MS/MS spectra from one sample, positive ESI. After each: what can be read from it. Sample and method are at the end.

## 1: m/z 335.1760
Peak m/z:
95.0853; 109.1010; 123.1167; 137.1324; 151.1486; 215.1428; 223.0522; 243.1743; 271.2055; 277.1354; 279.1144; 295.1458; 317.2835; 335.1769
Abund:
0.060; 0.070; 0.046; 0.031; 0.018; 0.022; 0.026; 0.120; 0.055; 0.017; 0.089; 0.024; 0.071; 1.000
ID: Mass differences fit C4H8 to 279.1144. Low-mass fragments fit 151.1486 C11H19+, 137.1324 C10H17+, 123.1167 C9H15+, 109.1010 C8H13+, 95.0853 C7H11+. No formula scored well. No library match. Elutes at 21.1 min.

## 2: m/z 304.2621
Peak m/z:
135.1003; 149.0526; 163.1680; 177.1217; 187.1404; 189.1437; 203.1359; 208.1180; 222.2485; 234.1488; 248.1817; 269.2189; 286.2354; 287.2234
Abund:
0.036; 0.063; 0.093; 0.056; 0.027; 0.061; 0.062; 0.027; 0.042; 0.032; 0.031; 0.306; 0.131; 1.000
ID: Tentative composition C20H34NO+. Elutes at 21.2 min.

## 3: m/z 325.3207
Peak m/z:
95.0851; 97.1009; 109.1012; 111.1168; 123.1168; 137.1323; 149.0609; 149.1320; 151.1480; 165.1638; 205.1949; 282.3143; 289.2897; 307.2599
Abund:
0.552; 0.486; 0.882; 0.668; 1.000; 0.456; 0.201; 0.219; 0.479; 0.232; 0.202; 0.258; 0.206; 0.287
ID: Tentative composition C20H41N2O+. Elutes at 21.6 min.
Fragment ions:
95.0851: C7H11+
97.1009: C7H13+
109.1012: C8H13+
111.1168: C8H15+
123.1168: C9H15+
137.1323: C10H17+
149.1320: C11H17+
151.1480: C11H19+
165.1638: C12H21+

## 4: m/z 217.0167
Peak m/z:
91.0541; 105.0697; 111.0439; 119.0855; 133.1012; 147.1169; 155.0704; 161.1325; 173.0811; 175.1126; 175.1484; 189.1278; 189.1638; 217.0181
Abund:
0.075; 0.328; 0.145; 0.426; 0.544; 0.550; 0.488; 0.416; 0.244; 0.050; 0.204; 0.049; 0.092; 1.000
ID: Low-mass fragments fit 111.0439 C6H7O2+, 91.0541 C7H7+. No formula scored well. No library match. Elutes at 21.7 min.

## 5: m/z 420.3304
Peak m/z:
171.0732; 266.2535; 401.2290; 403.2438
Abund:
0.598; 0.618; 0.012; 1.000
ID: Tentative composition C22H46NO6+. A better scan would help confirm this. Much of the strong signal is not assigned to this ion. Elutes at 21.9 min.

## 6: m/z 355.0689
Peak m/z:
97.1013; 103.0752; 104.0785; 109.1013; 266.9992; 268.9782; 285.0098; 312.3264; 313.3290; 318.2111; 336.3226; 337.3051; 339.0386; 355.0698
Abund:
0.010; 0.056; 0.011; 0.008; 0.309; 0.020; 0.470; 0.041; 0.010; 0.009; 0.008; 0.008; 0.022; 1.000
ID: Likely siloxane background ion. Elutes at 22.0 min.

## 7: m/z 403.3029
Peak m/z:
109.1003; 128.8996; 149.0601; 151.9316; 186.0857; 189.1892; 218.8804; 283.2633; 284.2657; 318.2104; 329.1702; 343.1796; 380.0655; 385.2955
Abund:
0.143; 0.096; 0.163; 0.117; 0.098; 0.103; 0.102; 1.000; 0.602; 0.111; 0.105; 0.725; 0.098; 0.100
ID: Tentative composition C22H43O6+. A better scan would help confirm this. Elutes at 22.0 min.

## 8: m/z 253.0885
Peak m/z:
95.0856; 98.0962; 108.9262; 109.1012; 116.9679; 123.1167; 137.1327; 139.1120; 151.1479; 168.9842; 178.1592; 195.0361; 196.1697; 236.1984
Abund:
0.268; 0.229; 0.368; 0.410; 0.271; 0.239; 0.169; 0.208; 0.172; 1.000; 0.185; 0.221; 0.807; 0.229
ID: Low-mass fragments fit 139.1120 C9H15O+, 123.1167 C9H15+, 109.1012 C8H13+, 95.0856 C7H11+. No formula scored well. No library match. Elutes at 22.1 min.

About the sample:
Sample origin: Homo sapiens
Mass spectrometer: LTQ Orbitrap Velos
Material: Calu-3 2B4 cells
Time: 24 hours
Treatment: mock infection
Method: lipidomics, positive mode
Project: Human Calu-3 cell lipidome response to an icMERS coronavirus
